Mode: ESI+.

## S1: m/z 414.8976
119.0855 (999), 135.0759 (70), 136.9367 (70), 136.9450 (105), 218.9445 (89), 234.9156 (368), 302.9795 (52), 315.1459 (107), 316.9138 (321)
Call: Reads as inorganic or metal-containing ion. This scan alone may not settle the call. Retention 27 s.

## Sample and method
This injection: method: reversed-phase LC-MS, positive mode, QTOF; run type: pooled QC
Title: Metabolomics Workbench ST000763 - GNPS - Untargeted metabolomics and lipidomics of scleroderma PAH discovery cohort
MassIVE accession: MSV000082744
